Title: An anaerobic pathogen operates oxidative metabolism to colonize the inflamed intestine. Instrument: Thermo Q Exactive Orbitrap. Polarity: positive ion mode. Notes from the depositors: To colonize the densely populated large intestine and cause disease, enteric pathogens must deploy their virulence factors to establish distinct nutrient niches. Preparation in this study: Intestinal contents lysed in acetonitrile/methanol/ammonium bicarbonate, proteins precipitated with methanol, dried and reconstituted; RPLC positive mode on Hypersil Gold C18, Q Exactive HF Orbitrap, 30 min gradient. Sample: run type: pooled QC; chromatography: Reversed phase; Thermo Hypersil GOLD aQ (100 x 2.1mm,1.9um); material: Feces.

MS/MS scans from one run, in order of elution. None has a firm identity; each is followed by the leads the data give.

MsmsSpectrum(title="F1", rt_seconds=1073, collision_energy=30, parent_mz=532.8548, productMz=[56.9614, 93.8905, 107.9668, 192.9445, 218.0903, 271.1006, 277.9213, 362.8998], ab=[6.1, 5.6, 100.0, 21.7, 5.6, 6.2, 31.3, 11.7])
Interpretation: Reads as inorganic or metal-containing ion. Estimated probability 0.80.

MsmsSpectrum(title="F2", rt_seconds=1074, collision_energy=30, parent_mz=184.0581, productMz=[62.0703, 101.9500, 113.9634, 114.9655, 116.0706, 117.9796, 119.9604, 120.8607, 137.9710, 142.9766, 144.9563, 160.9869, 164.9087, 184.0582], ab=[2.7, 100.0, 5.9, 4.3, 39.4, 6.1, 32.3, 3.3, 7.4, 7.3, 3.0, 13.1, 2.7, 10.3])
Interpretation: Reads as inorganic or metal-containing ion. Estimated probability 0.80. The spectrum may be mixed.

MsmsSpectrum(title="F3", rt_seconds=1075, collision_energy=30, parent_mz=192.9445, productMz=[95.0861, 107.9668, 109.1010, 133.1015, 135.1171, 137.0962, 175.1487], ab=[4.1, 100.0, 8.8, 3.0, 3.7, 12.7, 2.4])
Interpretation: No confident match or formula.

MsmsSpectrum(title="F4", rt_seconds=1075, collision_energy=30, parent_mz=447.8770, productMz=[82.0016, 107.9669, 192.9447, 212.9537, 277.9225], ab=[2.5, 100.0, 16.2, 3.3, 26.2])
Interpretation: Reads as salt cluster ion (N5O15Na6+). Estimated probability 0.84.

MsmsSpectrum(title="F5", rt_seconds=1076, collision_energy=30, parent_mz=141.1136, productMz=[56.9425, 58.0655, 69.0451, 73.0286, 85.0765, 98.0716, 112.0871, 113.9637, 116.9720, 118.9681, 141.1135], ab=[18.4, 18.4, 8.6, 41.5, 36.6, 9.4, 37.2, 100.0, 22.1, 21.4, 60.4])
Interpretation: Composition C6H13N4+; not identified further. Some main peaks are unassigned, so the spectrum may be mixed. The spectrum may be mixed.

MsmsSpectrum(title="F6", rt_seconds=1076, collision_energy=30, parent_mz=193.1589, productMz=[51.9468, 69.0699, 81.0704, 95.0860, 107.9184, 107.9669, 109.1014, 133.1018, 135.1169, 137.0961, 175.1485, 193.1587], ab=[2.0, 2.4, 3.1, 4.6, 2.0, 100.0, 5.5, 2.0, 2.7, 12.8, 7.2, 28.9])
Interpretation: C13H21O+; most likely C13H20O as [M+H]+. No structure assigned. Some main peaks are unassigned, so the spectrum may be mixed. The spectrum may be mixed.

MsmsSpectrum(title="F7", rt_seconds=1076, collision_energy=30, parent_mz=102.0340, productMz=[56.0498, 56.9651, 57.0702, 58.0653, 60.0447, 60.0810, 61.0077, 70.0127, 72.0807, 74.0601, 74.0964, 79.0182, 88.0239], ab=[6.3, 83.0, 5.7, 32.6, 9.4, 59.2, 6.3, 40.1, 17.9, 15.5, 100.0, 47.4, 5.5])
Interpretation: No confident match or formula. The spectrum may be mixed.

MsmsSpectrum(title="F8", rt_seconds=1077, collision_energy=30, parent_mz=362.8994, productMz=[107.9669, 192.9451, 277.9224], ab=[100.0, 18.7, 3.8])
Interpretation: Reads as salt cluster ion (N4O12Na5+). Estimated probability 0.97.

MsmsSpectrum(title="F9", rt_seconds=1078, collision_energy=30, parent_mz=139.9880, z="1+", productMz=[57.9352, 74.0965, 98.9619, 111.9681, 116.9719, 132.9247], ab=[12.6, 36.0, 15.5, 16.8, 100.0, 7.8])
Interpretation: Reads as inorganic or metal-containing ion. This scan alone may not settle the call. Estimated probability 0.78.

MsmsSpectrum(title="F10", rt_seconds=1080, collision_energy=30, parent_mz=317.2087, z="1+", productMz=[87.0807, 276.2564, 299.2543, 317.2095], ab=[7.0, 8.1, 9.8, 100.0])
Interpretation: Composition C18H30NaO3+; not identified further. This ion alone may not settle the call.

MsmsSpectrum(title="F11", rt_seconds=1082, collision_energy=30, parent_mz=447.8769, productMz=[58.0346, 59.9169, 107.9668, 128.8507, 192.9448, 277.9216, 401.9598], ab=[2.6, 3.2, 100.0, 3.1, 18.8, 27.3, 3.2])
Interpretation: Reads as salt cluster ion (N5O15Na6+). Estimated probability 0.84.

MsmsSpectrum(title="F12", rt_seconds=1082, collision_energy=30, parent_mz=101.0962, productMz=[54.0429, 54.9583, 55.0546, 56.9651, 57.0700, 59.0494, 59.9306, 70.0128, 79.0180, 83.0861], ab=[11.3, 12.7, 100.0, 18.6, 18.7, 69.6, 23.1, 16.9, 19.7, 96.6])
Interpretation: C6H13O+; most likely C6H12O as [M+H]+. No structure assigned. Estimated probability 0.89. The spectrum may be mixed.
Peak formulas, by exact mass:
- m/z 83.0861 C6H11+
- m/z 59.0494 C3H7O+
- m/z 57.0700 C4H9+
- m/z 55.0546 C4H7+
Chance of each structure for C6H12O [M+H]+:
- Methyl isobutyl ketone, CC(=O)CC(C)C (34%)
- 3-Hexen-1-ol, CCC=CCCO (3%)
- Ethyl isopropyl ketone, CCC(=O)C(C)C (3%)
- something else (60%)

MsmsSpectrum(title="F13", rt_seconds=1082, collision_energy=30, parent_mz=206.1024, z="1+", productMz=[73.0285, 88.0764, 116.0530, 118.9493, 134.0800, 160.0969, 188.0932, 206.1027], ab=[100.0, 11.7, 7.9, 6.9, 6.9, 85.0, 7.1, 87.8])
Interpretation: C8H16NO5+; most likely C8H15NO5 as [M+H]+. No structure assigned. Likely class: Carboxylic acids and derivatives. Estimated probability 0.88.
Peak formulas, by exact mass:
- m/z 206.1027 C8H16NO5+ (precursor)
- m/z 160.0969 C7H14NO3+
- m/z 88.0764 C4H10NO+
- m/z 73.0285 C3H5O2+
Chance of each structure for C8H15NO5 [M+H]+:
- O=COCCN(CCO)CCOC=O (in silico) (12%)
- something else (88%)

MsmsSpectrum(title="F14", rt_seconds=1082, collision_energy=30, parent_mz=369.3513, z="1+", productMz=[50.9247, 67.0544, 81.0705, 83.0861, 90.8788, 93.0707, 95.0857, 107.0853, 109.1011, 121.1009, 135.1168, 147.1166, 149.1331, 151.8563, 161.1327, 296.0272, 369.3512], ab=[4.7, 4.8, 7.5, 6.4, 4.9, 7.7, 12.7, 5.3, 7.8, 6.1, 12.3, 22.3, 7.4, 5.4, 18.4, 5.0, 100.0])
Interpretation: [M+H-2H2O]+ of C27H48O2; a weak lead is 5-beta-cholestan-3-beta,6-beta-diol, CC(C)CCCC(C)C1CCC2C3CC(O)C4CC(O)CCC4(C)C3CCC12C or something close to it. Likely class: Steroids and steroid derivatives. Estimated probability 0.66.
Peak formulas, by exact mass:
- m/z 369.3512 C27H45+ (precursor)
- m/z 161.1327 C12H17+
- m/z 149.1331 C11H17+
- m/z 147.1166 C11H15+
- m/z 135.1168 C10H15+
- m/z 121.1009 C9H13+
- m/z 109.1011 C8H13+
- m/z 107.0853 C8H11+
- m/z 95.0857 C7H11+
- m/z 93.0707 C7H9+
- m/z 83.0861 C6H11+
- m/z 81.0705 C6H9+
- m/z 67.0544 C5H7+

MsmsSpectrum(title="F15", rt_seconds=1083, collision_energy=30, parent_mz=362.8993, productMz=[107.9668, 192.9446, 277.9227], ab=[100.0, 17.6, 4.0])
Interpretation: Reads as salt cluster ion (N4O12Na5+). Estimated probability 0.97.

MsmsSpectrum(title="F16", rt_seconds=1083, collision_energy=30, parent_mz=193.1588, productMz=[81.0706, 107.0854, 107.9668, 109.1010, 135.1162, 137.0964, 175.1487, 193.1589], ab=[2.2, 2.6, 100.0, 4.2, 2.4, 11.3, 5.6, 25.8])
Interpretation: C13H21O+; most likely C13H20O as [M+H]+. No structure assigned. Some main peaks are unassigned, so the spectrum may be mixed. The spectrum may be mixed.

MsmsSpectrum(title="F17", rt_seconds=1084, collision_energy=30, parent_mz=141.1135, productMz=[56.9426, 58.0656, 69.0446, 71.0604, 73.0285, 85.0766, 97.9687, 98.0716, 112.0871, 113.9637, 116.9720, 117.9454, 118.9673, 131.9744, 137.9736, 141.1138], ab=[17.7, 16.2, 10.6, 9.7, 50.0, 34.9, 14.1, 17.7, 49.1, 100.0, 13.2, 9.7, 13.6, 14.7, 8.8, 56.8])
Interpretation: Composition C6H13N4+; not identified further. Some main peaks are unassigned, so the spectrum may be mixed. The spectrum may be mixed.

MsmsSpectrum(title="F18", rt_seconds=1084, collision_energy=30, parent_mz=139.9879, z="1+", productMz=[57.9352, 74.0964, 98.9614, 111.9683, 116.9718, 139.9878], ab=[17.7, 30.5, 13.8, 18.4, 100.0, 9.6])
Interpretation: Reads as inorganic or metal-containing ion. Estimated probability 0.80.

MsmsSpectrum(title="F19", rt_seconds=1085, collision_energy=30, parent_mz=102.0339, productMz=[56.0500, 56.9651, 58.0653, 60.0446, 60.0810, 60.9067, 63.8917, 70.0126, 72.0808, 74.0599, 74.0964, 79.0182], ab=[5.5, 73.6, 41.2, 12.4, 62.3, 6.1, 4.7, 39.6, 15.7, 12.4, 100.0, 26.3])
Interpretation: Unassigned. The spectrum may be mixed.

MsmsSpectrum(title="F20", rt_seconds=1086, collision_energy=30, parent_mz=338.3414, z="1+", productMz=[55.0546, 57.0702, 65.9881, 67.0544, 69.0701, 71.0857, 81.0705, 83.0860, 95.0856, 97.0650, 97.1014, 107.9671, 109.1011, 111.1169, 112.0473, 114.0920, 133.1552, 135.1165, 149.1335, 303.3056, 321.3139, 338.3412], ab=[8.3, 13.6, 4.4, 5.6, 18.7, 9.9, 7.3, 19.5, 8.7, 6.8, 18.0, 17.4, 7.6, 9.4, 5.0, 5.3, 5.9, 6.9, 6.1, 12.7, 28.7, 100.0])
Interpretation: A weak lead: FA 22:1 amide, C22H43NO, [M+H]+. Estimated probability 0.55.
Peak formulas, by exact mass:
- m/z 338.3412 C22H44NO+ (precursor)
- m/z 303.3056 C22H39+
- m/z 149.1335 C11H17+
- m/z 135.1165 C10H15+
- m/z 114.0920 C6H12NO+
- m/z 111.1169 C8H15+
- m/z 109.1011 C8H13+
- m/z 97.1014 C7H13+
- m/z 97.0650 C6H9O+
- m/z 95.0856 C7H11+
- m/z 83.0860 C6H11+
- m/z 81.0705 C6H9+
- m/z 71.0857 C5H11+
- m/z 69.0701 C5H9+
- m/z 67.0544 C5H7+
- m/z 57.0702 C4H9+
- m/z 55.0546 C4H7+

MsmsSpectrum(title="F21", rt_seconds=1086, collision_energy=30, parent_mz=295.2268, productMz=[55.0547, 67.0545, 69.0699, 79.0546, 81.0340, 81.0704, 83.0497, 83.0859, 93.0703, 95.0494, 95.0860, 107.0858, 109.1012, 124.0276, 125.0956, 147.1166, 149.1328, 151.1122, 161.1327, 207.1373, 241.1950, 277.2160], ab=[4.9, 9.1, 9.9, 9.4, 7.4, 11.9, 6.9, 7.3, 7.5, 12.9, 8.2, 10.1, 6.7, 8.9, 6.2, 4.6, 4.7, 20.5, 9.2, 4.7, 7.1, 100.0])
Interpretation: C18H31O3+; most likely C18H30O3 as [M+H]+. No structure assigned. Likely class: Fatty Acyls. Estimated probability 0.95.
Peak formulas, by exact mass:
- m/z 277.2160 C18H29O2+
- m/z 241.1950 C18H25+
- m/z 207.1373 C13H19O2+
- m/z 161.1327 C12H17+
- m/z 151.1122 C10H15O+
- m/z 149.1328 C11H17+
- m/z 147.1166 C11H15+
- m/z 125.0956 C8H13O+
- m/z 109.1012 C8H13+
- m/z 107.0858 C8H11+
- m/z 95.0860 C7H11+
- m/z 95.0494 C6H7O+
- m/z 93.0703 C7H9+
- m/z 83.0859 C6H11+
- m/z 83.0497 C5H7O+
- m/z 81.0704 C6H9+
- m/z 81.0340 C5H5O+
- m/z 79.0546 C6H7+
- m/z 69.0699 C5H9+
- m/z 67.0545 C5H7+
- m/z 55.0547 C4H7+

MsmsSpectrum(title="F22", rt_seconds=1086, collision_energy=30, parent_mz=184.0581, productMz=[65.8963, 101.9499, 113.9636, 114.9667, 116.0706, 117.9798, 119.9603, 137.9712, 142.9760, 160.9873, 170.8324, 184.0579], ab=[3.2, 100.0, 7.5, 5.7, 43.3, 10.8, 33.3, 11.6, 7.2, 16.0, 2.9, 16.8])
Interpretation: Reads as inorganic or metal-containing ion. Estimated probability 0.80.
